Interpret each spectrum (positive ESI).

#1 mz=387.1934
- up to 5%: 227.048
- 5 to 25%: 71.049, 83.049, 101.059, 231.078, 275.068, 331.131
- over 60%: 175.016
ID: No confident match or formula. tR 10.1 min.

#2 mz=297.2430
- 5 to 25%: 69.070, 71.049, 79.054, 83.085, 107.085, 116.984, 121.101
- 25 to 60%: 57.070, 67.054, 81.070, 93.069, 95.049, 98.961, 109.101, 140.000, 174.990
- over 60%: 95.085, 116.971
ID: Ion formula C18H33O3+; adduct and structure open. tR 10.2 min.
Annotated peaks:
- 57.070 C4H9+
- 67.054 C5H7+
- 69.070 C5H9+
- 71.049 C4H7O+
- 79.054 C6H7+
- 81.070 C6H9+
- 83.085 C6H11+
- 93.069 C7H9+
- 95.049 C6H7O+
- 95.085 C7H11+
- 107.085 C8H11+ loss of C10H22O3
- 109.101 C8H13+ loss of C10H20O3
- 121.101 C9H13+ loss of C9H20O3

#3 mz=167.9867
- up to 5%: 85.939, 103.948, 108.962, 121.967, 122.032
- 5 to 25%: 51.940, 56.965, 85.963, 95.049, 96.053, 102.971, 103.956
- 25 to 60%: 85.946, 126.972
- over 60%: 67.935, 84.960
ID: Likely inorganic or metal-containing ion. tR 10.3 min.

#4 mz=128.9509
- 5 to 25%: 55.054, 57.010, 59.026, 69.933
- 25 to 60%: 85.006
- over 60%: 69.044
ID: Not annotated. tR 10.8 min.

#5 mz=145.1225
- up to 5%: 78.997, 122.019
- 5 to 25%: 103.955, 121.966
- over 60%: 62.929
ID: C8H17O2+; most likely C8H16O2 as [M+H]+. No structure assigned. Much of the strong signal is not assigned to this ion. tR 10.9 min.

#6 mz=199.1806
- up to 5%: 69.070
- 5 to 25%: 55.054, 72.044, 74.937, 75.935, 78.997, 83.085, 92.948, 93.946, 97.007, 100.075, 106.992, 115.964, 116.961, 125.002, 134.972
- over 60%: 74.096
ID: Best ion formula, uncertain: C11H23N2O+. This spectrum alone may not be enough to confirm it. tR 11.3 min.
Annotated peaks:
- 55.054 C4H7+ loss of C7H16N2O
- 69.070 C5H9+ loss of C6H14N2O
- 72.044 C3H6NO+ loss of C8H17N
- 74.096 C4H12N+ loss of C7H11NO
- 83.085 C6H11+ loss of C5H12N2O
- 100.075 C5H10NO+ loss of C6H13N
Ranked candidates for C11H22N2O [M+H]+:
- 3-cyclohexyl-1,1-diethylurea, CCN(CC)C(=O)NC1CCCCC1 0.14
- not listed 0.86

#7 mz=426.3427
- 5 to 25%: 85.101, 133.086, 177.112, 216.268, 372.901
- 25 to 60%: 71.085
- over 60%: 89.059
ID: Tentatively CCCCCCCCCOCCOCCOCCOCCOCCOCCO or a related isomer (C21H44O7, [M+NH4]+). tR 11.3 min.
Annotated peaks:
- 71.085 C5H11+
- 85.101 C6H13+
- 89.059 C4H9O2+
- 133.086 C6H13O3+
- 177.112 C8H17O4+
Ranked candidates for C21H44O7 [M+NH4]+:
- CCCCCCCCCOCCOCCOCCOCCOCCOCCO 0.37
- CC(C)CCCCCCOCCOCCOCCOCCOCCOCCO (in silico) 0.04
- not listed 0.59

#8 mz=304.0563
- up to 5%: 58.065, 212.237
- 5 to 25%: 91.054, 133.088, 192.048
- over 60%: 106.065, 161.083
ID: Candidate ion formulas, none certain: C16H15ClNOS+ 0.74. If right, neutral C16H14ClNOS, [M+H]+. Assuming C16H15ClNOS+: peaks explained: 192.048 C10H10NOS+, 106.065 C7H8N+, 91.054 C7H7+, 58.065 C3H8N+. tR 11.5 min.

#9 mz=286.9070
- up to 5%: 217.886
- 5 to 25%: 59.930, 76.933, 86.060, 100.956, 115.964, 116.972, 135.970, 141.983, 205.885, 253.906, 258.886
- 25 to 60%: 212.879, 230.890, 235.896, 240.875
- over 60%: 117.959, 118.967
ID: Likely inorganic or metal-containing ion. tR 11.5 min.

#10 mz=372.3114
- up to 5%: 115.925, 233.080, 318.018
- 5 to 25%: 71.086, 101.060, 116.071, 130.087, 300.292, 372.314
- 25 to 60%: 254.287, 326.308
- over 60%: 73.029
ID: Candidate ion formulas, none certain: C21H42NO4+ 0.86. If right, neutral C21H41NO4, [M+H]+. Assuming C21H42NO4+: assigned ions: 116.071 C5H10NO2+, 101.060 C5H9O2+, 73.029 C3H5O2+, 71.086 C5H11+. tR 11.6 min.

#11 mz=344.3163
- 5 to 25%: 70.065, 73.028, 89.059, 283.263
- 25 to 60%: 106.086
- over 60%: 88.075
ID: Tentatively N,N-bis(2-hydroxyethyl)hexadecanamide, CCCCCCCCCCCCCCCC(=O)N(CCO)CCO or a related isomer (C20H41NO3, [M+H]+). Likely class: Fatty Acyls. tR 11.8 min.
Annotated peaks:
- 70.065 C4H8N+
- 73.028 C3H5O2+
- 88.075 C4H10NO+
- 106.086 C4H12NO2+
- 283.263 C18H35O2+ loss of C2H7NO
Ranked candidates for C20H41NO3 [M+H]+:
- N,N-bis(2-hydroxyethyl)hexadecanamide, CCCCCCCCCCCCCCCC(=O)N(CCO)CCO 0.64
- 2-(2-hydroxyethylamino)ethyl hexadecanoate, CCCCCCCCCCCCCCCC(=O)OCCNCCO (in silico) 0.04
- not listed 0.32

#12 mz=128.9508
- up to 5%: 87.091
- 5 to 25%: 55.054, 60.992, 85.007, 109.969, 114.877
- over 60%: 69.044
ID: Unassigned. tR 11.9 min.

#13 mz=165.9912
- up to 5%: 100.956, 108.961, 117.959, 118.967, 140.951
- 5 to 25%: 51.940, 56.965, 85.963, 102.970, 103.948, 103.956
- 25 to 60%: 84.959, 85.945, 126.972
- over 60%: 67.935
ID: Likely inorganic or metal-containing ion. tR 11.9 min.

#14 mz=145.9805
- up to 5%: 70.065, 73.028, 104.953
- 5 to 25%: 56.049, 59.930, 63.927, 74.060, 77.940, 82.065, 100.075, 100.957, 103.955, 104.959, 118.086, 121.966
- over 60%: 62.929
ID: Likely inorganic or metal-containing ion. tR 12.0 min.

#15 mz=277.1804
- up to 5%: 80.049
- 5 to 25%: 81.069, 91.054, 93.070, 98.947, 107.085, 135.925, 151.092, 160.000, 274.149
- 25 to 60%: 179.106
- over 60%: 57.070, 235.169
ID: C17H25O3+; most likely C17H24O3 as [M+H]+. No structure assigned. tR 12.2 min.
Annotated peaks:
- 57.070 C4H9+
- 81.069 C6H9+ loss of C11H16O3
- 91.054 C7H7+ loss of C10H18O3
- 93.070 C7H9+ loss of C10H16O3
- 107.085 C8H11+ loss of C9H14O3
- 179.106 C11H15O2+ loss of C6H10O
- 235.169 C15H23O2+ loss of C2H2O
Ranked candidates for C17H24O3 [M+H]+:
- (2,6-ditert-butyl-4-formylphenyl) acetate, CC(=O)Oc1c(C(C)(C)C)cc(C=O)cc1C(C)(C)C 0.38
- (2,4-ditert-butyl-6-formylphenyl) acetate, CC(=O)Oc1c(C=O)cc(C(C)(C)C)cc1C(C)(C)C 0.05
- (3,6-ditert-butyl-2-formylphenyl) acetate, CC(=O)Oc1c(C(C)(C)C)ccc(C(C)(C)C)c1C=O 0.03
- CC(=O)OC=C1C=C(C(C)(C)C)C(=O)C(C(C)(C)C)=C1 0.03
- not listed 0.51

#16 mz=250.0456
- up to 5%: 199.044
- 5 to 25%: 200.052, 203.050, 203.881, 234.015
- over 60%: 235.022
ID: C13H13ClNS+; most likely C13H12ClNS as [M+H]+. No structure assigned. tR 12.3 min.
Annotated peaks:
- 200.052 C12H10NS+ loss of CH3Cl
- 203.050 C12H10ClN+•
- 235.022 C12H10ClNS+•

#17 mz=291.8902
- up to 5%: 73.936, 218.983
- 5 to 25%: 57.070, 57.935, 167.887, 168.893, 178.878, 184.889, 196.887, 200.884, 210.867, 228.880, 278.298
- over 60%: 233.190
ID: Likely inorganic or metal-containing ion. tR 12.3 min.

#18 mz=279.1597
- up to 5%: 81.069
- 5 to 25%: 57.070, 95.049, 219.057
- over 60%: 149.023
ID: Likely Dibutyl phthalate, CCCCOC(=O)c1ccccc1C(=O)OCCCC or a close isomer (C16H22O4, [M+H]+). Likely class: Benzene and substituted derivatives. tR 12.6 min.
Annotated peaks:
- 57.070 C4H9+
- 81.069 C6H9+ loss of C10H14O4
- 95.049 C6H7O+ loss of C10H16O3
- 149.023 C8H5O3+ loss of C8H18O
Ranked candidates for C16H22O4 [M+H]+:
- Dibutyl phthalate, CCCCOC(=O)c1ccccc1C(=O)OCCCC 0.80
- Diisobutyl phthalate, CC(C)COC(=O)c1ccccc1C(=O)OCC(C)C 0.06
- not listed 0.14

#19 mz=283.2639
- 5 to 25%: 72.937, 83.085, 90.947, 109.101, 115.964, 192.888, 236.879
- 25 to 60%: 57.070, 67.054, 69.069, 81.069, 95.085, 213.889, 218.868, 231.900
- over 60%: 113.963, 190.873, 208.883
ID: Unknown. tR 12.8 min.

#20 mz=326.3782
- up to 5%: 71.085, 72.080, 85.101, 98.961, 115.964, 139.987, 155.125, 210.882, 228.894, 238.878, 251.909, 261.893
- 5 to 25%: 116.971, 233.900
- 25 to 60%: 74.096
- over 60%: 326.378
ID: Best ion formula, uncertain: C22H48N+. tR 13.1 min.

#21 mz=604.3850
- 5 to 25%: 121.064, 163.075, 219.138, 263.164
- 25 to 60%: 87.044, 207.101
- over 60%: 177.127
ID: [M+NH4]+ of C34H50O8, probably Cc1cc(CCC(=O)OCCOCCOCCOC(=O)CCc2cc(C)c(O)c(C(C)(C)C)c2)cc(C(C)(C)C)c1O. tR 13.1 min.
Annotated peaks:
- 87.044 C4H7O2+
- 121.064 C8H9O+
- 163.075 C10H11O2+
- 177.127 C12H17O+ from *Cc1cc(C)c(O)c(C(C)(C)C)c1
- 207.101 C12H15O3+
- 219.138 C14H19O2+ from *C(=O)CCc1cc(C)c(O)c(C(C)(C)C)c1
- 263.164 C16H23O3+ from *CCOC(=O)CCc1cc(C)c(O)c(C(C)(C)C)c1
Ranked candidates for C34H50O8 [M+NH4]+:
- Cc1cc(CCC(=O)OCCOCCOCCOC(=O)CCc2cc(C)c(O)c(C(C)(C)C)c2)cc(C(C)(C)C)c1O 0.85
- not listed 0.15

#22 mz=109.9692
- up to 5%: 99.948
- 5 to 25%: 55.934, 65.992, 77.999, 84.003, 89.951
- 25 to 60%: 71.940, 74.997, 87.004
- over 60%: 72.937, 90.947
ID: Likely inorganic or metal-containing ion. tR 13.5 min.

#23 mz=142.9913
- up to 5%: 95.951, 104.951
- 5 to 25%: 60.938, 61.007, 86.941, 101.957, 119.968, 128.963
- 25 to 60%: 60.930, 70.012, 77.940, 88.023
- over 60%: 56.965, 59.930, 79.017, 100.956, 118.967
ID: Likely inorganic or metal-containing ion. tR 13.8 min.

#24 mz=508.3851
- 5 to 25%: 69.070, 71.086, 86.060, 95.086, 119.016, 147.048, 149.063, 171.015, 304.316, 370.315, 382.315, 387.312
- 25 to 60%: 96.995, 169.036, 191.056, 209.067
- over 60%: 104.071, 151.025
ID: No annotation. tR 13.8 min.

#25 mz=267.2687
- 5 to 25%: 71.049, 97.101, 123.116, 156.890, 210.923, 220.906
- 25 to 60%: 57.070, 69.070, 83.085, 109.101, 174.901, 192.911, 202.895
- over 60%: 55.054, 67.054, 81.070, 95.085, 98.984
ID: C18H35O+; most likely C18H34O as [M+H]+. No structure assigned. tR 13.8 min.
Annotated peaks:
- 55.054 C4H7+
- 57.070 C4H9+
- 67.054 C5H7+
- 69.070 C5H9+ loss of C13H26O
- 71.049 C4H7O+ loss of C14H28
- 81.070 C6H9+ loss of C12H26O
- 83.085 C6H11+ loss of C12H24O
- 95.085 C7H11+ loss of C11H24O
- 97.101 C7H13+ loss of C11H22O
- 109.101 C8H13+ loss of C10H22O
- 123.116 C9H15+ loss of C9H20O

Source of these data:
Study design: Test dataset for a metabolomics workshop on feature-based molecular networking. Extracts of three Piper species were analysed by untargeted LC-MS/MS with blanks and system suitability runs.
Run type: blank
Method: Orbitrap ID-X, LC-MS/MS
Project: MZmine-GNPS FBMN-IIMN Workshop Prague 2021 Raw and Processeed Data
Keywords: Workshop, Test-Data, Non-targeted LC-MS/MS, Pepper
